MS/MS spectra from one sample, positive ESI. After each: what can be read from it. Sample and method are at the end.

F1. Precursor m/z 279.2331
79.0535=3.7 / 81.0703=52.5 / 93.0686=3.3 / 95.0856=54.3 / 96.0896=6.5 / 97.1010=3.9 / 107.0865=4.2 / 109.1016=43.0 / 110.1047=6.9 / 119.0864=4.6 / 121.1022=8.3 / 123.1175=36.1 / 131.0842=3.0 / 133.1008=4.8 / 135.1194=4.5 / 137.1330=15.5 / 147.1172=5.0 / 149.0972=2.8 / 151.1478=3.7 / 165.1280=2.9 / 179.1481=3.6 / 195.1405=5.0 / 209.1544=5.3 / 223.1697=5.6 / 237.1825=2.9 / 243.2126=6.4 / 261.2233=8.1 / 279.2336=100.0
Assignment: Probably FA 18:3, C18H30O2, as [M+H]+. Confidence 0.82. Observed at 8.8 min.
Peak formulas, by exact mass: 279.2336 precursor; 223.1697 C14H23O2+ loss of C4H8; 209.1544 C13H21O2+ loss of C5H10; 165.1280 C11H17O+ loss of C7H14O; 151.1478 C11H19+ loss of C7H12O2; 149.0972 C10H13O+ loss of C8H18O; 147.1172 C11H15+ loss of C7H16O2; 137.1330 C10H17+ loss of C8H14O2; 133.1008 C10H13+ loss of C8H18O2; 123.1175 C9H15+ loss of C9H16O2; 121.1022 C9H13+ loss of C9H18O2; 119.0864 C9H11+ loss of C9H20O2; 109.1016 C8H13+ loss of C10H18O2; 107.0865 C8H11+ loss of C10H20O2; 97.1010 C7H13+ loss of C11H18O2; 95.0856 C7H11+ loss of C11H20O2; 81.0703 C6H9+ loss of C12H22O2; 79.0535 C6H7+

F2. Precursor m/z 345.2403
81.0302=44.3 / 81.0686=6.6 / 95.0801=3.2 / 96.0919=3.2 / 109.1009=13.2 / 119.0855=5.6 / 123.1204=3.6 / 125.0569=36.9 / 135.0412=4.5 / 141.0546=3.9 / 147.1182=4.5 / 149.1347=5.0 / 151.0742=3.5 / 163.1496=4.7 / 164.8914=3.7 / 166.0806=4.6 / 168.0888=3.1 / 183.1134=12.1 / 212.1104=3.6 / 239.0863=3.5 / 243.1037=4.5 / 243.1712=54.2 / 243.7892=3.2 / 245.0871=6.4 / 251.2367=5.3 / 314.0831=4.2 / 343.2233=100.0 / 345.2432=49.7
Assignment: Ion formula C20H34NaO3+; adduct and structure open. Confidence 0.94. Observed at 8.9 min.
Candidates for C20H34O3 [M+Na]+, with the chance of each: CC(C)CC(=O)OC1CC(C)(C)C2CCC3(C)CC12CCC3O 6%; CC(C)CC(=O)OC1CC2(C)OC(C)(C)C1CC1C(C)CCC12 6%; CC1=CCC2(C)CCC(O)(C(C)C)C2C(OC(=O)CC(C)C)C1 4%; not listed 84%
Peak formulas, by exact mass: 345.2432 precursor; 251.2367 C17H31O+ loss of C3H3NaO2; 243.1712 C15H24NaO+ loss of C5H10O2; 135.0412 C6H8NaO2+; 125.0569 C5H10NaO2+; 119.0855 C9H11+; 109.1009 C8H13+; 81.0302 C3H6NaO+

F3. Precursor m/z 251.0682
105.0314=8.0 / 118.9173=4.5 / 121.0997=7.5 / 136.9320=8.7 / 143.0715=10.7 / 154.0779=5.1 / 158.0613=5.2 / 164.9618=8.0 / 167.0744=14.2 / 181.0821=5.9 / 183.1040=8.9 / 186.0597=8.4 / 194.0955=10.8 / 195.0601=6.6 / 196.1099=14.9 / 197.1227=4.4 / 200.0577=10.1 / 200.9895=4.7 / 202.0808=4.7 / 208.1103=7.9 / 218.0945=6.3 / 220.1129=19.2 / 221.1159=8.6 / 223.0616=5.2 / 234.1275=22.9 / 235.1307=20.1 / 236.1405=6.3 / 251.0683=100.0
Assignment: Best ion formula, uncertain: C14H12NaO3+. A better scan would help confirm this. Observed at 8.9 min.

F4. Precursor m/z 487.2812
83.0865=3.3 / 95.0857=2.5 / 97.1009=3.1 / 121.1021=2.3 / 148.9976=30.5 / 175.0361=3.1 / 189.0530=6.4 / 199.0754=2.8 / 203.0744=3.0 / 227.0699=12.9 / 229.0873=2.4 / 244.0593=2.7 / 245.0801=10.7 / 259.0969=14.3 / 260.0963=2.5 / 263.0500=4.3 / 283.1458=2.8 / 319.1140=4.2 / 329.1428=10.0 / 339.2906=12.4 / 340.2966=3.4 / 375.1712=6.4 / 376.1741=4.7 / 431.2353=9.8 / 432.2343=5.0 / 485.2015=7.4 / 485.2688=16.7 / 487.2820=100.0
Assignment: Best ion formula, uncertain: C23H45NaO7P+. A better scan would help confirm this. Observed at 8.9 min.

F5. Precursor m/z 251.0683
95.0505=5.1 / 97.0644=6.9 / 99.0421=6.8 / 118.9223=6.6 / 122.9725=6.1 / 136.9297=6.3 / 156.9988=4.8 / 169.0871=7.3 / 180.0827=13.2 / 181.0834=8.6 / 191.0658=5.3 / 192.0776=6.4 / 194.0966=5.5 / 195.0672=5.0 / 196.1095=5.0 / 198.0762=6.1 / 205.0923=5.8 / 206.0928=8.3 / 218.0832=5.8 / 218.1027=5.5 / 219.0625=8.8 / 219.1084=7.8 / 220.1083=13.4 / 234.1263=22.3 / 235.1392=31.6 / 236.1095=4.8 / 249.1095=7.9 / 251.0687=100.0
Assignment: Best ion formula, uncertain: C14H12NaO3+. A better scan would help confirm this. Observed at 8.9 min.

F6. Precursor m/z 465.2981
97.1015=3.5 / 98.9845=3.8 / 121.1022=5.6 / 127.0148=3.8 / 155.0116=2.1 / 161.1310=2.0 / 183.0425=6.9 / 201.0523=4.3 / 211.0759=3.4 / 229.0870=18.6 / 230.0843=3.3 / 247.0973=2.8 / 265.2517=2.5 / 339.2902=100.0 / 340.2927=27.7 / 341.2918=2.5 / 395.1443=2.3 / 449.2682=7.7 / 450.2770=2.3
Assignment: Tentatively CCCCCCCCC=CCCCCCCCC(=O)OCC(O)COP(=O)(O)OCC or a related isomer (C23H45O7P, [M+H]+). Class: Glycerophospholipids. Confidence 0.50. Observed at 8.9 min.
Candidates for C23H45O7P [M+H]+, with the chance of each: CCCCCCCCC=CCCCCCCCC(=O)OCC(O)COP(=O)(O)OCC 14%; CCCCCCCCC=CCCCCCCCC(=O)OCC(O)COP(=O)(OC)OC 8%; not listed 78%
Peak formulas, by exact mass: 449.2682 C22H42O7P+ loss of CH4; 339.2902 C21H39O3+ loss of C2H7O4P; 201.0523 C5H14O6P+; 183.0425 C5H12O5P+; 121.1022 C9H13+

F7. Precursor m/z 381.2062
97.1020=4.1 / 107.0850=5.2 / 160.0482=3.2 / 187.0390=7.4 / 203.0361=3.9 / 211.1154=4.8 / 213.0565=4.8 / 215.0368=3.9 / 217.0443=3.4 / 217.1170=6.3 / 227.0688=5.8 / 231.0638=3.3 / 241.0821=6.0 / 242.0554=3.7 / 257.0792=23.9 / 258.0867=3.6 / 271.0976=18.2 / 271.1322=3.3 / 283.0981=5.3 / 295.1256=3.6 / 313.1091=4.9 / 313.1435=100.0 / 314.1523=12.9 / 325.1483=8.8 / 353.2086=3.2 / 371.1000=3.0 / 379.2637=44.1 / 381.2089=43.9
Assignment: C24H29O4+; most likely C24H28O4 as [M+H]+. No structure assigned. Confidence 0.82. Observed at 8.9 min.
Candidates for C24H28O4 [M+H]+, with the chance of each: Ponfolin, C=CC(C)(C)Oc1c2c(c(C(C)(C)C=C)c3oc(=O)ccc13)OC(C)(C)C=C2 34%; not listed 66%
Peak formulas, by exact mass: 381.2089 precursor; 314.1523 C19H22O4+•; 313.1435 C19H21O4+ loss of C5H8; 283.0981 C17H15O4+ loss of C7H14; 271.0976 C16H15O4+ loss of C8H14; 187.0390 C11H7O3+ loss of C13H22O; 107.0850 C8H11+; 97.1020 C7H13+

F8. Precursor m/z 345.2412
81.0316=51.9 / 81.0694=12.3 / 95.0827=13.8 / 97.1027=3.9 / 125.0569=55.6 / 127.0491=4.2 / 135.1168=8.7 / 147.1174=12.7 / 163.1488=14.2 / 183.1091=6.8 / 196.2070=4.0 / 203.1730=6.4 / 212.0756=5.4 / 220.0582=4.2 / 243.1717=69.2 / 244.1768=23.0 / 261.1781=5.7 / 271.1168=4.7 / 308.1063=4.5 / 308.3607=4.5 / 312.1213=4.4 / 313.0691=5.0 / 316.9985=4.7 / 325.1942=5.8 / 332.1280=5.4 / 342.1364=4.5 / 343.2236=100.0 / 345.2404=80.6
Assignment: Ion formula C20H34NaO3+; adduct and structure open. Confidence 0.94. Observed at 8.9 min.
Candidates for C20H34O3 [M+Na]+, with the chance of each: CC(C)CC(=O)OC1CC(C)(C)C2CCC3(C)CC12CCC3O 6%; CC(C)CC(=O)OC1CC2(C)OC(C)(C)C1CC1C(C)CCC12 6%; CC1=CCC2(C)CCC(O)(C(C)C)C2C(OC(=O)CC(C)C)C1 4%; not listed 84%
Peak formulas, by exact mass: 345.2404 precursor; 243.1717 C15H24NaO+ loss of C5H10O2; 163.1488 C12H19+ loss of C8H15NaO3; 147.1174 C11H15+ loss of C9H19NaO3; 135.1168 C10H15+; 125.0569 C5H10NaO2+; 81.0694 C6H9+; 81.0316 C3H6NaO+

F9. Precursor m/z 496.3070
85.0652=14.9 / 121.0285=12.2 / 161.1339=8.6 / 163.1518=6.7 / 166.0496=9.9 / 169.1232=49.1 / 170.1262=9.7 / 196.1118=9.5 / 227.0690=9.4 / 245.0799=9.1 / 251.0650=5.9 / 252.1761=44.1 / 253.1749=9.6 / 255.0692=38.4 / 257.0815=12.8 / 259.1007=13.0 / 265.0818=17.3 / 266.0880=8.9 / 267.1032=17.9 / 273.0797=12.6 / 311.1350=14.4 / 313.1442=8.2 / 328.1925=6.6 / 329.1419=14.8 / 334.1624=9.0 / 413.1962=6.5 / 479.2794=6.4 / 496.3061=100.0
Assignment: Mass differences fit NH3 to 479.2794. By mass alone: 169.1232 C10H17O2+, 85.0652 C5H9O+. Observed at 8.9 min.

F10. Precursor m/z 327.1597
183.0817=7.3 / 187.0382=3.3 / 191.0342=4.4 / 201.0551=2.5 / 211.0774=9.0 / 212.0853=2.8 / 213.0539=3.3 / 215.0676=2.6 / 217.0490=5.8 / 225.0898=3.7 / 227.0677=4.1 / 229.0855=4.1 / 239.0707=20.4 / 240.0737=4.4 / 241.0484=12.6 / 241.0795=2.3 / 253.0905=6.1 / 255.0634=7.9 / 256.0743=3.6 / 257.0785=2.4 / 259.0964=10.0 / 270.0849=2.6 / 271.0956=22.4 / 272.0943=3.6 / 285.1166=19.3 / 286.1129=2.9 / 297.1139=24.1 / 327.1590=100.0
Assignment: Ion formula C20H23O4+; adduct and structure open. A better scan would help confirm this. Observed at 8.9 min.

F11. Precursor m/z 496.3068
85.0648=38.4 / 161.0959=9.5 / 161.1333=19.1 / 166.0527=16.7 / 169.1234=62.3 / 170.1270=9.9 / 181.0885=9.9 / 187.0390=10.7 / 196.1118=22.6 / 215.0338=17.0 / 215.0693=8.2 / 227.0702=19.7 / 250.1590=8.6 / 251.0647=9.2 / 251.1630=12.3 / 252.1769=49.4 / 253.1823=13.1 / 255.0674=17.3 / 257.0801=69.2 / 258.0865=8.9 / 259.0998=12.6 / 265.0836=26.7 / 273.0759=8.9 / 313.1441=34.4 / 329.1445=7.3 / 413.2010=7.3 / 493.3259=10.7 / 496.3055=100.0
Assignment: By mass alone: 161.1333 C12H17+, 85.0648 C5H9O+. Observed at 8.9 min.

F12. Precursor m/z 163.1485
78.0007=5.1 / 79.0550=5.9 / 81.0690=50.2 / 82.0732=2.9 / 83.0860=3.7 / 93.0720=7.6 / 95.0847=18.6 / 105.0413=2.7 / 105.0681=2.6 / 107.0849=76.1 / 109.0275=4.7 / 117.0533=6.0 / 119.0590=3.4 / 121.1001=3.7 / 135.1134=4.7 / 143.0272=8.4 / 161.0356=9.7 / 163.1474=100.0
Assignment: Ion formula C12H19+; adduct and structure open. A better scan would help confirm this. Confidence 0.98. Observed at 9.0 min.
Peak formulas, by exact mass: 163.1474 precursor; 107.0849 C8H11+ loss of C4H8; 95.0847 C7H11+ loss of C5H8; 83.0860 C6H11+ loss of C6H8; 81.0690 C6H9+ loss of C6H10; 79.0550 C6H7+ loss of C6H12

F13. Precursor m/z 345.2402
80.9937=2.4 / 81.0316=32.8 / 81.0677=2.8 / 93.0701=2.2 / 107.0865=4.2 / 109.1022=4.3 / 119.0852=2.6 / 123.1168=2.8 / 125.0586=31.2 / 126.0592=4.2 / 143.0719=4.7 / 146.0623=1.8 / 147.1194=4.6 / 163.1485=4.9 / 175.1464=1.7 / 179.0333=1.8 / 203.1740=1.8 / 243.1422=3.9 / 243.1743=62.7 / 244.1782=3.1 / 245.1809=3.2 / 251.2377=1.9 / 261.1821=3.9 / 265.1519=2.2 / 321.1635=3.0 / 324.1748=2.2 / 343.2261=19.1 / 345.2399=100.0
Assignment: C20H34NaO3+; most likely C20H34O3 as [M+Na]+. No structure assigned. Confidence 0.82. Observed at 9.0 min.
Candidates for C20H34O3 [M+Na]+, with the chance of each: CC(C)CC(=O)OC1CC2(C)OC(C)(C)C1CC1C(C)CCC12 11%; CC1=CCC2(C)CCC(O)(C(C)C)C2C(OC(=O)CC(C)C)C1 5%; CCC(C)C(=O)OC(C)(C)C12CC3CC(C1)C(C(C)(C)O)(C3)C2 4%; not listed 80%
Peak formulas, by exact mass: 345.2399 precursor; 261.1821 C15H26NaO2+ loss of C5H8O; 243.1743 C17H23O+ loss of C3H11NaO2; 163.1485 C12H19+ loss of C8H15NaO3; 123.1168 C9H15+; 119.0852 C9H11+; 109.1022 C8H13+; 107.0865 C8H11+; 81.0316 C3H6NaO+

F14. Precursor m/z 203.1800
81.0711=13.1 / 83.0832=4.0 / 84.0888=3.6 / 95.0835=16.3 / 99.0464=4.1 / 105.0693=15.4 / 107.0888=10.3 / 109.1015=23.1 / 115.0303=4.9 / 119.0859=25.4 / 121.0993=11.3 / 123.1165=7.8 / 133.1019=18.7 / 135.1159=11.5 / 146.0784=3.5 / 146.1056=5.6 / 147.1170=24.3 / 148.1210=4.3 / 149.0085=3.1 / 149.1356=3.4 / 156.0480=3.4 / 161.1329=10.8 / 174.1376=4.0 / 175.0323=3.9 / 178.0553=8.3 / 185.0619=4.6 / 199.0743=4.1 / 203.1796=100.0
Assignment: Ion formula C15H23+; adduct and structure open. A better scan would help confirm this. Observed at 9.0 min.

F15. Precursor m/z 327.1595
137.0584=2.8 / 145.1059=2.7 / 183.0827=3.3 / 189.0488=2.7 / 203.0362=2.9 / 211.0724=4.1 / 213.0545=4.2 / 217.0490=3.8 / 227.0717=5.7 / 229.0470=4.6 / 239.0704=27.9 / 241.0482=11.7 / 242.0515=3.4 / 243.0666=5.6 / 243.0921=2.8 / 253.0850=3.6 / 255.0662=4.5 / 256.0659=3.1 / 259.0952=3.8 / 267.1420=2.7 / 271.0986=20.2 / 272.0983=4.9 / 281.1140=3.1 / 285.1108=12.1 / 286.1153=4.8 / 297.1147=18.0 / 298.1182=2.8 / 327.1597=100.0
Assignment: Ion formula C20H23O4+; adduct and structure open. A better scan would help confirm this. Observed at 9.0 min.

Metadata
Species: Citrus sinensis
Acquired on: maXis 4G
Preparation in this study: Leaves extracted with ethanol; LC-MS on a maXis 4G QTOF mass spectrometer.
Sample: material: leaf; method: maXis 4G LC-MS; extract: ethanol
Project: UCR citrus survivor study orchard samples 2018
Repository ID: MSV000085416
